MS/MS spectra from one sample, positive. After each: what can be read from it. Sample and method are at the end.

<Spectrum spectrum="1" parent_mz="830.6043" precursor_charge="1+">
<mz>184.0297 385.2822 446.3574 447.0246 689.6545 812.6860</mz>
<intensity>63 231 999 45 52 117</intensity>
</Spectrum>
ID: Ion formula C49H85NO7P+; adduct and structure open. A better scan would help confirm this. RT 52.2 min.

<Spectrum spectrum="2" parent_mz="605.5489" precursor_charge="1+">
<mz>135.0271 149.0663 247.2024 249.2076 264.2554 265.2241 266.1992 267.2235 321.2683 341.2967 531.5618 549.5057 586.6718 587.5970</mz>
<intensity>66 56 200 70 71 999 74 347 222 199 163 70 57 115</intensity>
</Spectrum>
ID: Ion formula C39H73O4+; adduct and structure open. A better scan would help confirm this. Some main peaks are unassigned, so the spectrum may be mixed. RT 52.2 min.

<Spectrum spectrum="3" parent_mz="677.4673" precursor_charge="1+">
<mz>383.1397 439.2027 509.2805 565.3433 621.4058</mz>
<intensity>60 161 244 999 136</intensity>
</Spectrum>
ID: Neutral losses: C4H8 to 621.4058. Best ion formula, uncertain: C43H66O4P+. (p = 0.52). RT 52.3 min.

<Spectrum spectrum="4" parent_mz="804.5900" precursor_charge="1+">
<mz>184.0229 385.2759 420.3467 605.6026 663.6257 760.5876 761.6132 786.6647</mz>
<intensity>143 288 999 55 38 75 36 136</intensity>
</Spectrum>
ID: Best ion formula, uncertain: C47H83NO7P+. Likely class: Glycerophospholipids. A better scan would help confirm this. (p = 0.88). RT 52.4 min.

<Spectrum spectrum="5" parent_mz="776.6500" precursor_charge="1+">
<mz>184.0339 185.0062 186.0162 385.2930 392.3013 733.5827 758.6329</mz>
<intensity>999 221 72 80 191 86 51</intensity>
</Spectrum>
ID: Best ion formula, uncertain: C44H91NO7P+. A better scan would help confirm this. Some main peaks are unassigned, so the spectrum may be mixed. RT 52.5 min.

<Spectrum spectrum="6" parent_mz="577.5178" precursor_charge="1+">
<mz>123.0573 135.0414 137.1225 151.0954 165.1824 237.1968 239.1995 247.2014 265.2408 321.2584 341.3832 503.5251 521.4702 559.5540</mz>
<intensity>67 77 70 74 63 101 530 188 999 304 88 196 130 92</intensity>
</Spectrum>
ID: Ion formula C37H69O4+; adduct and structure open. A better scan would help confirm this. RT 52.5 min.

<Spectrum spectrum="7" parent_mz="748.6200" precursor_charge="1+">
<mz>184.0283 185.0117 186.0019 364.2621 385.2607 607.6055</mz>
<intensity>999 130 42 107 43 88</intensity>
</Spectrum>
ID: Ion formula C42H87NO7P+; adduct and structure open. Likely class: Glycerophospholipids. A better scan would help confirm this. (p = 0.95). RT 52.6 min.

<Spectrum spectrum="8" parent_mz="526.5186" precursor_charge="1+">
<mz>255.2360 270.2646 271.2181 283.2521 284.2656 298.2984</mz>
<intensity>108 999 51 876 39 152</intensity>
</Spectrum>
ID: Ion formula C33H68NO3+; adduct and structure open. A better scan would help confirm this. RT 52.6 min.

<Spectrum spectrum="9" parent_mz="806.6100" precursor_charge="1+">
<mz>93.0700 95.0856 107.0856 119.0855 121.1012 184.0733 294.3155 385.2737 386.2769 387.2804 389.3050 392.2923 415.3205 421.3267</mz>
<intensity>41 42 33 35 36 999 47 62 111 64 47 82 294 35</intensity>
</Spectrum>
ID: Best ion formula, uncertain: C47H85NO7P+. (p = 0.69). RT 52.6 min.

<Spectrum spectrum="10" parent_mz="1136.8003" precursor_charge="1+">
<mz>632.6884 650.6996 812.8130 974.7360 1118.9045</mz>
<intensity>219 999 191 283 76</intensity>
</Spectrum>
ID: Best ion formula, uncertain: C60H114NO18+. A better scan would help confirm this. RT 52.7 min.

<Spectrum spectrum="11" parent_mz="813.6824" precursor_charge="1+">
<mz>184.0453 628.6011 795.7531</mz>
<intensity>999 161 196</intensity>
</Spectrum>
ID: Best ion formula, uncertain: C47H94N2O6P+. A better scan would help confirm this. RT 52.8 min.

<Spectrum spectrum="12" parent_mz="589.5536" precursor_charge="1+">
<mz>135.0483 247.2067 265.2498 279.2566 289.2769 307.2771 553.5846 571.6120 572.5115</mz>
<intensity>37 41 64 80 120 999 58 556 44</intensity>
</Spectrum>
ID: Ion formula C39H73O3+; adduct and structure open. A better scan would help confirm this. Some main peaks are unassigned, so the spectrum may be mixed. RT 53.1 min.

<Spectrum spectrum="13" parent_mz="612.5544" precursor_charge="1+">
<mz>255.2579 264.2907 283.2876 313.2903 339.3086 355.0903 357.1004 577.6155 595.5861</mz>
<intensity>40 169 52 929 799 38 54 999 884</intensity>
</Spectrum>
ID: Best ion formula, uncertain: C37H74NO5+. RT 53.2 min.

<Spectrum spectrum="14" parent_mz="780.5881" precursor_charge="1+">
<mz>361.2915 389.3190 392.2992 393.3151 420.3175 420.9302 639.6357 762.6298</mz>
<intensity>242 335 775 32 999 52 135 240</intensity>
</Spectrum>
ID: Best ion formula, uncertain: C45H83NO7P+. A better scan would help confirm this. RT 53.3 min.

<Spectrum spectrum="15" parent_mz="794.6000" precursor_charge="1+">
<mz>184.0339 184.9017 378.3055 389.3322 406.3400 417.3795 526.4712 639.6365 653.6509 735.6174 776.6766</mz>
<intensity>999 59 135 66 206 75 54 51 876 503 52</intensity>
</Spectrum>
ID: Best ion formula, uncertain: C46H85NO7P+. RT 53.4 min.

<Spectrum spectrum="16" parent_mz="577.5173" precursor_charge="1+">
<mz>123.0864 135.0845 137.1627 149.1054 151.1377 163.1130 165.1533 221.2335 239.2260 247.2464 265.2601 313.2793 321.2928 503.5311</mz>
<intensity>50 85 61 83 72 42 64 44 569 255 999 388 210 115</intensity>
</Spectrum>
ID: Best ion formula, uncertain: C37H69O4+. Some main peaks are unassigned, so the spectrum may be mixed. RT 53.4 min.

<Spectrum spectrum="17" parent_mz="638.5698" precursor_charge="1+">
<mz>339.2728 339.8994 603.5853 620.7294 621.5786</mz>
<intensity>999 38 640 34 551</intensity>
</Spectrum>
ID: Best ion formula, uncertain: C39H76NO5+. A better scan would help confirm this. Some main peaks are unassigned, so the spectrum may be mixed. RT 53.5 min.

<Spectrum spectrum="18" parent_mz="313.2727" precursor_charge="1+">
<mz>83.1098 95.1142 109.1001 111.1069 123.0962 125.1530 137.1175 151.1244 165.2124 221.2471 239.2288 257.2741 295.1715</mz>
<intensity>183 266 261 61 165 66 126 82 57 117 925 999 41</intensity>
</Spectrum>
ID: Ion formula C19H37O3+; adduct and structure open. A better scan would help confirm this. Some main peaks are unassigned, so the spectrum may be mixed. RT 53.5 min.

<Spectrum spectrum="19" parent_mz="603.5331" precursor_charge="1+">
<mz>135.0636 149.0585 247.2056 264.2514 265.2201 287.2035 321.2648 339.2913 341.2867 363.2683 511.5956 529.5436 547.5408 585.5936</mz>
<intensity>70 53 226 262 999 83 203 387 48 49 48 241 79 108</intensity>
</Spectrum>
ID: Best ion formula, uncertain: C39H71O4+. Some main peaks are unassigned, so the spectrum may be mixed. RT 53.6 min.

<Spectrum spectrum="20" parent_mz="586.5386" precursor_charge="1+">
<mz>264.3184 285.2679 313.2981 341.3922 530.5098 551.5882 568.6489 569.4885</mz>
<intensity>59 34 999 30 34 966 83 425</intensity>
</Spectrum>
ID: Ion formula C35H72NO5+; adduct and structure open. Some main peaks are unassigned, so the spectrum may be mixed. RT 53.6 min.

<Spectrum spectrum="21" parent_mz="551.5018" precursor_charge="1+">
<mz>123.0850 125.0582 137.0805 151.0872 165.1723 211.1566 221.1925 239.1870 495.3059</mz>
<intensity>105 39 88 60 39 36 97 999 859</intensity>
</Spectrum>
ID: Ion formula C35H67O4+; adduct and structure open. A better scan would help confirm this. RT 53.7 min.

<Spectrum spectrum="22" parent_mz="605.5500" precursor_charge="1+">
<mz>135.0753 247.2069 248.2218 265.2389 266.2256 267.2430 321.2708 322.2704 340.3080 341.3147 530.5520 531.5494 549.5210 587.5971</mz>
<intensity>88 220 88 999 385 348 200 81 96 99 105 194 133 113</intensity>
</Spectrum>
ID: Neutral losses: C2H2O3 to 531.5494. Main product ions: 549.5210 C36H69O3+, 531.5494 C37H71O+. Best ion formula, uncertain: C39H73O4+. RT 53.7 min.

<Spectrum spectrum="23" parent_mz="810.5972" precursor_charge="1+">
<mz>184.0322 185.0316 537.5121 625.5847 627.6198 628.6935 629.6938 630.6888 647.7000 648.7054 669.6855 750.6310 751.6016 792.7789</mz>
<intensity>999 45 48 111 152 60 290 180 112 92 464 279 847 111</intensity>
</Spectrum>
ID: Best ion formula, uncertain: C46H85NO8P+. RT 53.7 min.

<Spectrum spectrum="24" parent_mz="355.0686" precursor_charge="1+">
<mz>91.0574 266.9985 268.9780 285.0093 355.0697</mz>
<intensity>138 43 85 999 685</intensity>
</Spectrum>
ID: Reads as siloxane background ion. (p = 0.95). RT 53.8 min.

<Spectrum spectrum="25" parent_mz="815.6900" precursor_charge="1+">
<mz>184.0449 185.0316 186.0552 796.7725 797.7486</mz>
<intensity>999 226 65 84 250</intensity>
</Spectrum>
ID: Best ion formula, uncertain: C51H92NO6+. What was isolated is the M+1 isotope of that ion. RT 53.8 min.

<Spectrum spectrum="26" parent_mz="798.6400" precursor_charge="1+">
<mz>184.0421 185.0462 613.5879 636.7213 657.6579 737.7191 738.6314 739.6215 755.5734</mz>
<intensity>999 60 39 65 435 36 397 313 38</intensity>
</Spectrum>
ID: Best ion formula, uncertain: C46H89NO7P+. A better scan would help confirm this. RT 53.8 min.

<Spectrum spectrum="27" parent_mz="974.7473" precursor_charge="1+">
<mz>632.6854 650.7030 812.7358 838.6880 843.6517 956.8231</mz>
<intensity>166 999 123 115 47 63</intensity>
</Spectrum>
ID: Best ion formula, uncertain: C54H104NO13+. A better scan would help confirm this. RT 53.8 min.

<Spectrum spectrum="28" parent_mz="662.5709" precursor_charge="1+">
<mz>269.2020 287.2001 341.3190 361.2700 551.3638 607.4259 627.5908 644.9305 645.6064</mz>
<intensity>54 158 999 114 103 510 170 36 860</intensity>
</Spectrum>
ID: Fragments: 341.3190 C25H41+, 287.2001 C19H27O2+. Best ion formula, uncertain: C41H76NO5+. RT 54.0 min.

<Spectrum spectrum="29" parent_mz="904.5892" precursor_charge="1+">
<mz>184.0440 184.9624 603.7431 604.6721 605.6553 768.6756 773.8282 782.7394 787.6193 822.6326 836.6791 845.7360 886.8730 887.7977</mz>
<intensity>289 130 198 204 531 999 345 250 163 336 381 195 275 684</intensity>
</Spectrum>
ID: Best ion formula, uncertain: C47H87NO13P+. Some main peaks are unassigned, so the spectrum may be mixed. RT 54.0 min.

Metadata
Organism or sample type: Homo sapiens
MS platform: LTQ Orbitrap Velos
Preparation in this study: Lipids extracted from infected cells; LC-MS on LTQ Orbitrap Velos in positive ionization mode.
This injection: strain: 2B4; time: 60 h post-infection; treatment: mock infection; material: cells; dose: MOI 5; method: lipidomics, positive ionization, LTQ Orbitrap Velos
Title: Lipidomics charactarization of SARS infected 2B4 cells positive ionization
Keywords: proteomics
